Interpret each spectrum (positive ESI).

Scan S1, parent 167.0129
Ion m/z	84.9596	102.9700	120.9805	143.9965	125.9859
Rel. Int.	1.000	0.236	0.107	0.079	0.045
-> Likely inorganic or metal-containing ion. Elutes at 0.6 min.

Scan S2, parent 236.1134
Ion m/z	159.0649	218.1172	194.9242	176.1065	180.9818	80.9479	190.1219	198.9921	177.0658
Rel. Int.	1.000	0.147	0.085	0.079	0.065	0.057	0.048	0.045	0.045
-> [M+NH4]+ of C9H14O6, probably triacetin, CC(=O)OCC(COC(C)=O)OC(C)=O. Elutes at 0.8 min.
Peaks:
  159.0649: C7H11O4+
Possible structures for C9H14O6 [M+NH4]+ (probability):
  triacetin, CC(=O)OCC(COC(C)=O)OC(C)=O (79%)
  1,1-diacetyloxypropan-2-yl acetate, CC(=O)OC(C)C(OC(C)=O)OC(C)=O (4%)
  none of these (17%)

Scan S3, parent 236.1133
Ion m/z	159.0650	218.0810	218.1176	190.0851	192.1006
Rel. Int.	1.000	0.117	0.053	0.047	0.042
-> [M+NH4]+ of C9H14O6, probably triacetin, CC(=O)OCC(COC(C)=O)OC(C)=O. Elutes at 0.9 min.
Peaks:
  159.0650: C7H11O4+
Possible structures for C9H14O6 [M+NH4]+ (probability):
  triacetin, CC(=O)OCC(COC(C)=O)OC(C)=O (80%)
  1,1-diacetyloxypropan-2-yl acetate, CC(=O)OC(C)C(OC(C)=O)OC(C)=O (4%)
  none of these (16%)

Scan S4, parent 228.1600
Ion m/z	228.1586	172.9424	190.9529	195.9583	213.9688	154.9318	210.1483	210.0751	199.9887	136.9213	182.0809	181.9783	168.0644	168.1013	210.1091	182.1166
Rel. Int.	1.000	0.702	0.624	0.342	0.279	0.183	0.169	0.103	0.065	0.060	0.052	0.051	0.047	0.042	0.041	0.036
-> Ion formula probably C12H22NO3+. A better scan would help confirm this. Some main peaks are unassigned, so the spectrum may be mixed. Elutes at 0.8 min.

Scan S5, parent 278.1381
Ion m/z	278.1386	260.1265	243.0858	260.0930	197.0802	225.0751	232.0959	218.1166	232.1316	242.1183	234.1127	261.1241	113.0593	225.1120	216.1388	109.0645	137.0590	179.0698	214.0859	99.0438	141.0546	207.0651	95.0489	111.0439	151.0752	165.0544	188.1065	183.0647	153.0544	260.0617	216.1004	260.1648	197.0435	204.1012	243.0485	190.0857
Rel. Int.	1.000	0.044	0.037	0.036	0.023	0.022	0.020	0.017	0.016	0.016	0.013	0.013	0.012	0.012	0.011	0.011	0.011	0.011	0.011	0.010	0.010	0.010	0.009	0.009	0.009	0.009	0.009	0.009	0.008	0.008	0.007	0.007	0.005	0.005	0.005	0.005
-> Ion formula C15H20NO4+; adduct and structure open. Elutes at 1.0 min.
Peaks:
  95.0489: C6H7O+
  99.0438: C5H7O2+
  109.0645: C7H9O+
  111.0439: C6H7O2+
  113.0593: C6H9O2+
  137.0590: C8H9O2+
  141.0546: C7H9O3+
  151.0752: C9H11O2+
  153.0544: C8H9O3+
  165.0544: C9H9O3+
  179.0698: C10H11O3+
  183.0647: C9H11O4+
  188.1065: C12H14NO+
  190.0857: C11H12NO2+
  197.0802: C10H13O4+
  204.1012: C12H14NO2+
  207.0651: C11H11O4+
  214.0859: C13H12NO2+
  216.1388: C14H18NO+
  218.1166: C13H16NO2+
  225.1120: C12H17O4+
  232.0959: C13H14NO3+
  234.1127: C13H16NO3+
  278.1386: precursor

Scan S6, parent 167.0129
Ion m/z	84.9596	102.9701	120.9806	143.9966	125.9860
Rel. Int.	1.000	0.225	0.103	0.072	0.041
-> Likely inorganic or metal-containing ion. Elutes at 0.5 min.

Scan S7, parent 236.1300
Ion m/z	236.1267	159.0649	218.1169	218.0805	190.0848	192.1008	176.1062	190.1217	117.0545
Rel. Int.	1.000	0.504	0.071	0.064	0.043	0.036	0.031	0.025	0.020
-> Likely formula C13H17NO3 ([M+H]+, ion C13H18NO3+). Elutes at 0.9 min.

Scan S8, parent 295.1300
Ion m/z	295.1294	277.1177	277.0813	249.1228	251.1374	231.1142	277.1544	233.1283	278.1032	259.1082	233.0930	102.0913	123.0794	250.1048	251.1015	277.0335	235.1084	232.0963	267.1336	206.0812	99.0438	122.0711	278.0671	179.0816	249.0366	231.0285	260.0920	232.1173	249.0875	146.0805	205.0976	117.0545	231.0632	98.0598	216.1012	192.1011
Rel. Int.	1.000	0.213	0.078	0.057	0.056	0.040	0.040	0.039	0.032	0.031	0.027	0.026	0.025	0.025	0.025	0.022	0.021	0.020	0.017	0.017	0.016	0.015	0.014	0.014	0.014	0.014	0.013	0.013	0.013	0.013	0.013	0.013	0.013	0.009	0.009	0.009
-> Precursor loses NH3 to 278.1032, 2 H2O to 259.1082, CH2O2 + H2O to 231.1142. Fragments with one fitting formula: 146.0805 C6H12NO3+, 122.0711 C6H8N3+, 117.0545 C5H9O3+, 102.0913 C5H12NO+, 99.0438 C5H7O2+. No formula scored well. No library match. Elutes at 0.9 min.

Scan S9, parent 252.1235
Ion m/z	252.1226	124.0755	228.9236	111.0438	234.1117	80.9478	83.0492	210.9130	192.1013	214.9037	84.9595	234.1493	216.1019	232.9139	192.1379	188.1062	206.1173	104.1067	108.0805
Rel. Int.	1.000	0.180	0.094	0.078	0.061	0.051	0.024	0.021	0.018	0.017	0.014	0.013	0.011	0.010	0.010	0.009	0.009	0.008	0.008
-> Ion formula probably C13H18NO4+. Elutes at 0.7 min.
Peaks:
  83.0492: C5H7O+
  104.1067: C5H14NO+
  108.0805: C7H10N+
  111.0438: C6H7O2+
  124.0755: C7H10NO+
  188.1062: C12H14NO+
  192.1013: C11H14NO2+
  206.1173: C12H16NO2+
  216.1019: C13H14NO2+
  234.1117: C13H16NO3+
  252.1226: precursor

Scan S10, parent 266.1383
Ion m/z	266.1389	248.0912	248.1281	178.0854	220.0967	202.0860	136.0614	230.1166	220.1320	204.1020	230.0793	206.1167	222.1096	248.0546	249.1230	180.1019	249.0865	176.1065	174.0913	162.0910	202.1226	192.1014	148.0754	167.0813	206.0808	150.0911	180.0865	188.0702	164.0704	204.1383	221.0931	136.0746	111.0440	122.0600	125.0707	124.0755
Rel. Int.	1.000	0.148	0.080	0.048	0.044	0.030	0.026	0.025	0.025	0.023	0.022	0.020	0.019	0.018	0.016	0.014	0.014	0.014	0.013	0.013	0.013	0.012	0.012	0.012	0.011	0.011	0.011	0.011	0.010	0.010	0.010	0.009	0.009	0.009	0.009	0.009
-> Ion formula C14H20NO4+; adduct and structure open. Elutes at 0.9 min.
Peaks:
  111.0440: C6H7O2+
  122.0600: C7H8NO+
  124.0755: C7H10NO+
  136.0746: C8H10NO+
  148.0754: C9H10NO+
  150.0911: C9H12NO+
  162.0910: C10H12NO+
  164.0704: C9H10NO2+
  174.0913: C11H12NO+
  176.1065: C11H14NO+
  178.0854: C10H12NO2+
  180.1019: C10H14NO2+
  188.0702: C11H10NO2+
  192.1014: C11H14NO2+
  202.0860: C12H12NO2+
  202.1226: C13H16NO+
  204.1020: C12H14NO2+
  204.1383: C13H18NO+
  206.0808: C11H12NO3+
  206.1167: C12H16NO2+
  220.0967: C12H14NO3+
  220.1320: C13H18NO2+
  230.1166: C14H16NO2+
  248.1281: C14H18NO3+
  266.1389: precursor

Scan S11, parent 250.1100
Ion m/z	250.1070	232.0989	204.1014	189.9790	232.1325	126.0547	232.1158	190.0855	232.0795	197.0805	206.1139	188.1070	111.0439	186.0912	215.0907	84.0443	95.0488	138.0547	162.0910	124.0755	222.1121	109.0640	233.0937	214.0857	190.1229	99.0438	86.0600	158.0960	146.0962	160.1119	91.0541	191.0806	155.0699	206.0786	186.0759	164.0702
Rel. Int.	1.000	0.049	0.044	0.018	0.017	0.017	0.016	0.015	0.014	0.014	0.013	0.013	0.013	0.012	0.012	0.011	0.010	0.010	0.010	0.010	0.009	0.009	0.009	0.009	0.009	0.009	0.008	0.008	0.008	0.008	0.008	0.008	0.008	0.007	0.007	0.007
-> Ion formula probably C13H16NO4+. Elutes at 0.9 min.
Peaks:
  84.0443: C4H6NO+
  86.0600: C4H8NO+
  91.0541: C7H7+
  95.0488: C6H7O+
  99.0438: C5H7O2+
  109.0640: C7H9O+
  111.0439: C6H7O2+
  124.0755: C7H10NO+
  126.0547: C6H8NO2+
  138.0547: C7H8NO2+
  146.0962: C10H12N+
  155.0699: C8H11O3+
  158.0960: C11H12N+
  160.1119: C11H14N+
  162.0910: C10H12NO+
  164.0702: C9H10NO2+
  186.0759: C8H12NO4+
  186.0912: C12H12NO+
  188.1070: C12H14NO+
  190.0855: C11H12NO2+
  197.0805: C10H13O4+
  204.1014: C12H14NO2+
  214.0857: C13H12NO2+
  222.1121: C12H16NO3+
  250.1070: precursor

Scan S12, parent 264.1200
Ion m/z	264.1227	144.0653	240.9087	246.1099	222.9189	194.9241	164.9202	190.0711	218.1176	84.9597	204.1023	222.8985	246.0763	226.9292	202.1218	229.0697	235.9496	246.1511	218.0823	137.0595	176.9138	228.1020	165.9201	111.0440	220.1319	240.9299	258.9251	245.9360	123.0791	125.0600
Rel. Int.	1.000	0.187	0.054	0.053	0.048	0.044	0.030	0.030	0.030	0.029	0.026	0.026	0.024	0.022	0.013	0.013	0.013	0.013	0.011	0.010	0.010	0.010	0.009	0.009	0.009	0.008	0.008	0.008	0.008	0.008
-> Likely formula C14H17NO4 ([M+H]+, ion C14H18NO4+). Elutes at 0.8 min.

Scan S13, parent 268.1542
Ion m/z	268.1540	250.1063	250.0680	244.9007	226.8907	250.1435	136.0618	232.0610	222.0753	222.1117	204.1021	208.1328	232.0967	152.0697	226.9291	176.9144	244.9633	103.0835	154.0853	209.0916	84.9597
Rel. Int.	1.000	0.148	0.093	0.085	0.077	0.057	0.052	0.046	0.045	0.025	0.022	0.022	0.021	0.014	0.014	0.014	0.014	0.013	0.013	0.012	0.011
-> Ion formula probably C14H22NO4+. A better scan would help confirm this. Elutes at 0.8 min.

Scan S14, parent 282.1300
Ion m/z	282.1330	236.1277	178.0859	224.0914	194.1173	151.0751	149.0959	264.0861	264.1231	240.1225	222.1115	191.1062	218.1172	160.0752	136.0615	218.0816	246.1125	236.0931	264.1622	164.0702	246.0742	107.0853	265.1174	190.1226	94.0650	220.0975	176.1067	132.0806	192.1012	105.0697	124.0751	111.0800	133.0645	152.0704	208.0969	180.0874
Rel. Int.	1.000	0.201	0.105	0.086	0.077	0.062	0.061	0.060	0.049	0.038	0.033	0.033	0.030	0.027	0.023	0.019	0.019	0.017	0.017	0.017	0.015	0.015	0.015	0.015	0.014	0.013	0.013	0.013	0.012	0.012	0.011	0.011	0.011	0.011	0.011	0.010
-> Fragments with one fitting formula: 136.0615 C5H6N5+, 132.0806 C9H10N+, 124.0751 C7H10NO+, 111.0800 C7H11O+, 107.0853 C8H11+, 105.0697 C8H9+, 94.0650 C6H8N+. No formula scored well. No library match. Elutes at 0.9 min.

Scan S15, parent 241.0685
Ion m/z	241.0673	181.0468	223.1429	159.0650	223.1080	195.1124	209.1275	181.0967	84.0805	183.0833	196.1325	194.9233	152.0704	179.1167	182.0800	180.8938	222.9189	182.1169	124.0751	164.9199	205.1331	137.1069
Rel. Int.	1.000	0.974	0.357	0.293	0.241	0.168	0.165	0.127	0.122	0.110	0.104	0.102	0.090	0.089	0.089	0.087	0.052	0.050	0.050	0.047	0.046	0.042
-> Precursor loses C2H4O2 to 181.0468. Fragments with one fitting formula: 159.0650 C7H11O4+. No formula scored well. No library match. Elutes at 0.6 min.

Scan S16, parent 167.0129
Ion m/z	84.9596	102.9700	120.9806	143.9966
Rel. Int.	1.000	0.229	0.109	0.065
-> Likely inorganic or metal-containing ion. Elutes at 0.8 min.
